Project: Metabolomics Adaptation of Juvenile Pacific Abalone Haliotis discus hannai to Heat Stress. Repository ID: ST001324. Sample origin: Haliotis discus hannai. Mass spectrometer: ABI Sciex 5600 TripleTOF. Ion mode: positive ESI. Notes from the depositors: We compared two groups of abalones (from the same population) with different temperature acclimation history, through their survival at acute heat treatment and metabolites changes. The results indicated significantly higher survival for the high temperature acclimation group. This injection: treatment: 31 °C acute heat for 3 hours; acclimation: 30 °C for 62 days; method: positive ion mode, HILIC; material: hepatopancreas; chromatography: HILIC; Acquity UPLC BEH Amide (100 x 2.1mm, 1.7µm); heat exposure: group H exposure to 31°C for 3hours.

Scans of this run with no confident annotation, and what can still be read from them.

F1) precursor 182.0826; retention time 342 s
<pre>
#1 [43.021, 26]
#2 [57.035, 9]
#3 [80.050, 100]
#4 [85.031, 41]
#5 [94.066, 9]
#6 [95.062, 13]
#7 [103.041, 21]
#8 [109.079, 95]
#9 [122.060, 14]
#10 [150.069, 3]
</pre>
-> Small ions: 80.050 C5H6N+, 57.035 C3H5O+. No formula scored well. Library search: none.

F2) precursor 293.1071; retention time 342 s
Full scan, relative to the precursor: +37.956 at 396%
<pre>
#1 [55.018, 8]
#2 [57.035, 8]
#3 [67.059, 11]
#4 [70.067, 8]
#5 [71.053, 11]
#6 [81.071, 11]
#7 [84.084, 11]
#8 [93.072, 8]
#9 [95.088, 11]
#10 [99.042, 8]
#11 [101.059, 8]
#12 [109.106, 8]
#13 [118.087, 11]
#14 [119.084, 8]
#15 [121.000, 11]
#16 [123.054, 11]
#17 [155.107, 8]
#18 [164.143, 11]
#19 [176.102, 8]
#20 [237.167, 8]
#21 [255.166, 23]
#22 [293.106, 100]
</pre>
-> Small ions: 93.072 C7H9+, 81.071 C6H9+, 70.067 C4H8N+, 57.035 C3H5O+, 55.018 C3H3O+. Commonly read as 70.067 (proline immonium), though other structures fit. No formula scored well. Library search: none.

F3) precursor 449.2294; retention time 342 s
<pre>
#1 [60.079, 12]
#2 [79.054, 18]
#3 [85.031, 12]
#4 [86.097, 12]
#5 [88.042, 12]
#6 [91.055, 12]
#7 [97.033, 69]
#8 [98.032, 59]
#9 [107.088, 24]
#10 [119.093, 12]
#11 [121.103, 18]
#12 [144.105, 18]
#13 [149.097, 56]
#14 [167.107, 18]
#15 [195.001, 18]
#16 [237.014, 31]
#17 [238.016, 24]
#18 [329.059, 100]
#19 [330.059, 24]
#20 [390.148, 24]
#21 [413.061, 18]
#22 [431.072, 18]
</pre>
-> Small ions: 144.105 C7H14NO2+, 121.103 C9H13+, 91.055 C7H7+, 86.097 C5H12N+. No formula scored well. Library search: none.

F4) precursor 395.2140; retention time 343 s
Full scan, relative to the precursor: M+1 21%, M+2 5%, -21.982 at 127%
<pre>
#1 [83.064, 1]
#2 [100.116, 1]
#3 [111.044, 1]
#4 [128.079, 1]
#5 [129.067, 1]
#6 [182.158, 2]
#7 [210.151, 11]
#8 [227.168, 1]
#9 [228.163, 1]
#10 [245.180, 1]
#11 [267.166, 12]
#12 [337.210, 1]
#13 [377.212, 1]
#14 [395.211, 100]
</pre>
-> No formula scored well. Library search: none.

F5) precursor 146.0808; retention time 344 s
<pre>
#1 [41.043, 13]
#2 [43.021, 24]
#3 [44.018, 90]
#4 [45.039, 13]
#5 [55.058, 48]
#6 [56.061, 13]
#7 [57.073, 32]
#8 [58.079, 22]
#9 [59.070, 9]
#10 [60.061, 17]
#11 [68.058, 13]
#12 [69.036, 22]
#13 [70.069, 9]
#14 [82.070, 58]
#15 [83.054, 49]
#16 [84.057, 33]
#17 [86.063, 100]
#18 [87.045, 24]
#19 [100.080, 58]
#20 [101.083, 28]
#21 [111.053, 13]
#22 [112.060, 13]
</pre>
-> Ion formula C6H12NO3+; adduct and structure open. Some main peaks are unassigned, so the spectrum may be mixed.

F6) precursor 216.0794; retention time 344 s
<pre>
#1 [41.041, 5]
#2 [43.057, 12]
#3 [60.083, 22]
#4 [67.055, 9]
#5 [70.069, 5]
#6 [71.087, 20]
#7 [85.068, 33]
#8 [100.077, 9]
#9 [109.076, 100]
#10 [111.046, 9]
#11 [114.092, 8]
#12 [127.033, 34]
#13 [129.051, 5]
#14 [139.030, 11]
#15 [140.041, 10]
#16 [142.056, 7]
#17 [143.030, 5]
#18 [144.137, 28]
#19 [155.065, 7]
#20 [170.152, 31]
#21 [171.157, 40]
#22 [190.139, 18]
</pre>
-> Best ion formula, uncertain: C8H14N3O2S+. The call may need more than this one scan. Some main peaks are unassigned, so the spectrum may be mixed.

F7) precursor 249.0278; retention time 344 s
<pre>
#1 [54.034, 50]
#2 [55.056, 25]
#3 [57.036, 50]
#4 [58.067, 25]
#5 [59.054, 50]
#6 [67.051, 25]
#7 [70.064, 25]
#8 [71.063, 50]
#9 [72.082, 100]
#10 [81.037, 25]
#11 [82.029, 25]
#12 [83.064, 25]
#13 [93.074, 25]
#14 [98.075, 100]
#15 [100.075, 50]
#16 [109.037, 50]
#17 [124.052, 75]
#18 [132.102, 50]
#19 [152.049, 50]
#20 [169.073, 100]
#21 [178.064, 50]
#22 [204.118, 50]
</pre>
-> Mass differences fit SO3 to 169.073. Small ions: 70.064 C4H8N+, 58.067 C3H8N+, 55.056 C4H7+, 54.034 C3H4N+. Commonly read as 70.064 (proline immonium), though other structures fit. No formula scored well. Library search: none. The spectrum may be mixed.

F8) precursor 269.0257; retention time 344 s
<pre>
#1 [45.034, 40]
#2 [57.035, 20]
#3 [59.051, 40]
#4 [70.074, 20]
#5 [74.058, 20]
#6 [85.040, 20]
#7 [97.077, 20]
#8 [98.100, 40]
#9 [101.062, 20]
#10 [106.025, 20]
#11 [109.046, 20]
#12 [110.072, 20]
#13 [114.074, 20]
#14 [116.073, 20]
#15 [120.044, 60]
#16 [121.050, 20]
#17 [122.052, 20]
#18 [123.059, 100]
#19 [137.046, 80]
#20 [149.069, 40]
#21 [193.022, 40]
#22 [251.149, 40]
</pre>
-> Small ions: 85.040 C3H5N2O+, 59.051 C3H7O+, 57.035 C3H5O+, 45.034 C2H5O+. No formula scored well. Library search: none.

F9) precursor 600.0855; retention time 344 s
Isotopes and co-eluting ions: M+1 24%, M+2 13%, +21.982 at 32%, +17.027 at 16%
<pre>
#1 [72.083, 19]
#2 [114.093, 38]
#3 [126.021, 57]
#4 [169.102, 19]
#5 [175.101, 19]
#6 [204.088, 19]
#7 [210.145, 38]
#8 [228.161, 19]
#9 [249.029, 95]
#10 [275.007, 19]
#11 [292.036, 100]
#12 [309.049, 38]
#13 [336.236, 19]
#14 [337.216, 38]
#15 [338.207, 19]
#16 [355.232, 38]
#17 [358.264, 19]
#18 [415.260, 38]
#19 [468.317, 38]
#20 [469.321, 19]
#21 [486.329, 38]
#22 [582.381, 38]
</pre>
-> Small ions: 114.093 C6H12NO+, 72.083 C4H10N+. No formula scored well. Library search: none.

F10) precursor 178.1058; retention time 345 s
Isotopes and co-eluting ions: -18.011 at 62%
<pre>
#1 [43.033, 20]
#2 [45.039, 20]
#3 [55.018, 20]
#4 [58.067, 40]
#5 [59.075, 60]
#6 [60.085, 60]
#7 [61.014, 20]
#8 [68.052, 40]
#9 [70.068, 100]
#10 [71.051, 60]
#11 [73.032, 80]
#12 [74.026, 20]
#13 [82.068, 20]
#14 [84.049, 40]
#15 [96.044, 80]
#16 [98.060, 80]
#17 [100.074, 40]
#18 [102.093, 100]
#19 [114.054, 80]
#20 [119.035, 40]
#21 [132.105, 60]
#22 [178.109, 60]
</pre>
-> Best ion formula, uncertain: C7H16NO4+. Some main peaks are unassigned, so the spectrum may be mixed.

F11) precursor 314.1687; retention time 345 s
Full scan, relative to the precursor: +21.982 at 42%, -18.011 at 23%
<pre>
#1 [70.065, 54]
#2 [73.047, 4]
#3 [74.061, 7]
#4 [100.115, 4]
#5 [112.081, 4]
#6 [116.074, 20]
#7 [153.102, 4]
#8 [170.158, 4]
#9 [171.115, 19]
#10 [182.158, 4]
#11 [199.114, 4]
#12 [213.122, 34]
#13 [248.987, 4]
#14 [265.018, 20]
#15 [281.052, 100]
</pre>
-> Small ions: 74.061 C3H8NO+, 70.065 C4H8N+. Commonly read as 70.065 (proline immonium), though other structures fit. No formula scored well. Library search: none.

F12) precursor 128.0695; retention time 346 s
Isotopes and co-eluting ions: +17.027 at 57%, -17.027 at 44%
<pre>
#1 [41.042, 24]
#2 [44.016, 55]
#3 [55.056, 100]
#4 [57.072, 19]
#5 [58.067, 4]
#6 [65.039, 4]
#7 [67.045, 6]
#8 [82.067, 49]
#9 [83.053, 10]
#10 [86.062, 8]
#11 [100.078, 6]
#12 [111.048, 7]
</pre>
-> Likely formula C6H9NO2 ([M+H]+, ion C6H10NO2+). Some main peaks are unassigned, so the spectrum may be mixed.

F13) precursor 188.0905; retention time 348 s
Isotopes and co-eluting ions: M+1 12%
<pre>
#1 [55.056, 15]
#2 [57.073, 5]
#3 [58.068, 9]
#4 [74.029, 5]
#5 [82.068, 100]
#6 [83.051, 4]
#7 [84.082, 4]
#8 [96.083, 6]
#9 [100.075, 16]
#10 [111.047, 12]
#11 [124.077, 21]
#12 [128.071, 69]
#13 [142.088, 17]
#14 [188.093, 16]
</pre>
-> Best ion formula, uncertain: C8H14NO4+. The call may need more than this one scan.

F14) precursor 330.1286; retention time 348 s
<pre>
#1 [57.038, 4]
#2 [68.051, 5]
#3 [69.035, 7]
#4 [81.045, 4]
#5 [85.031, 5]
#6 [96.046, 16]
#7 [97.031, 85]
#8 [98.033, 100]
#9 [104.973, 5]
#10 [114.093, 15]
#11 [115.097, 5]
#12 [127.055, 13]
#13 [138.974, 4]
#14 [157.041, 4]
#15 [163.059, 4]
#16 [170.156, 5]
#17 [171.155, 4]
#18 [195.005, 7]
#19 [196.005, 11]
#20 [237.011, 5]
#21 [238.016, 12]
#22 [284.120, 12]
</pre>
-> Small ions: 114.093 C6H12NO+, 69.035 C4H5O+, 68.051 C4H6N+. No formula scored well. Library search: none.

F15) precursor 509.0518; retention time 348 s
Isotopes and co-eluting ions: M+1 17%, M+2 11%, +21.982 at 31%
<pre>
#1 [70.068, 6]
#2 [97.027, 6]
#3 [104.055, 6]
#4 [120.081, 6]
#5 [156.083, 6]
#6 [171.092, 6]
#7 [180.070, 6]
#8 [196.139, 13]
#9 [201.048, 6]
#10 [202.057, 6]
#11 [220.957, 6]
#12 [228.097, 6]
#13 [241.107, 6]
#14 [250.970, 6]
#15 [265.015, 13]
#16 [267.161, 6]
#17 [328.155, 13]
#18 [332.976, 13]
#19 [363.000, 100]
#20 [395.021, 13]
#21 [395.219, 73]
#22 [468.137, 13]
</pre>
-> Mass differences fit C6H10O4 to 363.000. Small ions: 156.083 C11H10N+. No formula scored well. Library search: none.

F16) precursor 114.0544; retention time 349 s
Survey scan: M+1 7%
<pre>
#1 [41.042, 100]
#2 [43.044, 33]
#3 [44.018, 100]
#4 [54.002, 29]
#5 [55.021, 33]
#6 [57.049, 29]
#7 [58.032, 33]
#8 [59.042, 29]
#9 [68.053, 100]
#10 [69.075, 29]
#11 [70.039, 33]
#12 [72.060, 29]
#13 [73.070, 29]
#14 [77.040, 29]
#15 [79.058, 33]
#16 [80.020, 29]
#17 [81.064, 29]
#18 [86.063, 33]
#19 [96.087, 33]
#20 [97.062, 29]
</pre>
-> Ion formula C5H8NO2+; adduct and structure open. This ion alone may not settle the call. Some main peaks are unassigned, so the spectrum may be mixed.

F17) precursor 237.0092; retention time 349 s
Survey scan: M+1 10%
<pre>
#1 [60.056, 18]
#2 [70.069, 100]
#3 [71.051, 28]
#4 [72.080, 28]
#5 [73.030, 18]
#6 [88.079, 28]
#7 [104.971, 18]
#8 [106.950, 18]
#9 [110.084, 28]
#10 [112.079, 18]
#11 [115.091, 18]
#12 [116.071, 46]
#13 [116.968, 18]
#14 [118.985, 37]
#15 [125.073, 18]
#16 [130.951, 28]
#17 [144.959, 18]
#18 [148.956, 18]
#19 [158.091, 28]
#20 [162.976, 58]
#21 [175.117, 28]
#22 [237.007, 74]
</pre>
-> Small ions: 73.030 C3H5O2+, 71.051 C4H7O+. No formula scored well. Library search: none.

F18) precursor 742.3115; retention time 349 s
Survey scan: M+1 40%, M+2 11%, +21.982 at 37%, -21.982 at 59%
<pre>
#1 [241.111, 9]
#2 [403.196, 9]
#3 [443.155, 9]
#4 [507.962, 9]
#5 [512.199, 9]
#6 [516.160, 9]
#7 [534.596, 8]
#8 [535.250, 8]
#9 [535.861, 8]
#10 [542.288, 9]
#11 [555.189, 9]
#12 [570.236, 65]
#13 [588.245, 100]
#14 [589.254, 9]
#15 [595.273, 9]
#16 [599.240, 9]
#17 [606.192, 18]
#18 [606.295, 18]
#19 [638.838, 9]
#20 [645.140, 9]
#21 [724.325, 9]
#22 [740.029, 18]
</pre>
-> Tentative formulas, best first: C31H52NO19+, score 0.25. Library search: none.

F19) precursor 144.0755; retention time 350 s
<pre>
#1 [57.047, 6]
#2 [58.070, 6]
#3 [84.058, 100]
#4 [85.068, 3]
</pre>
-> Tentative formulas, best first: C5H10N3O2+, score 0.17. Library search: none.

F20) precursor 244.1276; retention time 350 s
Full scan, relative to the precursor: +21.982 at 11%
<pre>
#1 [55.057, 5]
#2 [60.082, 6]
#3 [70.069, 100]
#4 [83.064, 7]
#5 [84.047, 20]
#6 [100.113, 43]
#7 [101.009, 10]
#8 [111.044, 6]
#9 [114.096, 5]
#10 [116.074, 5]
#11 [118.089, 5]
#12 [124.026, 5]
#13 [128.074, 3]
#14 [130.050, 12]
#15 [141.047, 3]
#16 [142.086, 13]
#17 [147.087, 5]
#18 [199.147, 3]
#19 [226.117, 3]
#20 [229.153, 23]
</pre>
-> Small ions: 60.082 C3H10N+. No formula scored well. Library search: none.

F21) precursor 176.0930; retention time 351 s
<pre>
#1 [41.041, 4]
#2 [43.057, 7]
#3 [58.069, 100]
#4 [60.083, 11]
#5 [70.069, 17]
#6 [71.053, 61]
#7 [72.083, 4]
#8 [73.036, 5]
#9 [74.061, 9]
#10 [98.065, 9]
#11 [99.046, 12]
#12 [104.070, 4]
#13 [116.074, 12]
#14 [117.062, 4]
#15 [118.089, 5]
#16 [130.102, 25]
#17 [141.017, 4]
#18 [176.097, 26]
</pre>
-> Mass differences fit C2H4O2 to 116.074. Small ions: 99.046 C5H7O2+, 74.061 C3H8NO+. No formula scored well. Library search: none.

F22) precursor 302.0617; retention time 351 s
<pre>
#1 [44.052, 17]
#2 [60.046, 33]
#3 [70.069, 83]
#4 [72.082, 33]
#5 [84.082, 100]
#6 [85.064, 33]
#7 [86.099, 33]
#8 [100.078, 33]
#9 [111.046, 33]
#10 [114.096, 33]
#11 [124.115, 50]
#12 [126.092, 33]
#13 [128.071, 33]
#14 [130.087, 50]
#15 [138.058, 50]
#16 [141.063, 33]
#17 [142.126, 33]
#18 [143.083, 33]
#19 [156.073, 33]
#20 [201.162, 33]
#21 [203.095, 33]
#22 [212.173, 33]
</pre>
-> Small ions: 86.099 C5H12N+, 84.082 C5H10N+, 72.082 C4H10N+, 60.046 C2H6NO+. Commonly read as 86.099 (leucine or isoleucine immonium), 84.082 (lysine or pipecolate immonium), though other structures fit. No formula scored well. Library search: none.
